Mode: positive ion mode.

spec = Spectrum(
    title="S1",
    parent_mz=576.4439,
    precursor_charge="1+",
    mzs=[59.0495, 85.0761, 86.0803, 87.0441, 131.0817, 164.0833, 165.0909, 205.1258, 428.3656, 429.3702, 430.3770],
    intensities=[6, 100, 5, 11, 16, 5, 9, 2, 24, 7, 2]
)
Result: Small ions: 87.0441 C4H7O2+, 85.0761 C4H9N2+, 59.0495 C3H7O+. Retention 360 s.

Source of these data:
Species: Mus musculus
Mass spectrometer: Q-Exactive
Preparation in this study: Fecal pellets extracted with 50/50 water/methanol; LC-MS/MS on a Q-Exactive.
Sample metadata: time: collection 3; extract: 50/50 water/methanol; material: feces; dose: 8 weeks; treatment: intermittent hypoxia (IHH); cage: 1; genotype: LDLR knockout; medium: high-fat diet; setting: In chamber; latitude and longitude as deposited: 32.84 N, 117.26 W
Data set: Mouse Fecal Metabolites
Keywords: Mouse, Fecal, Feces
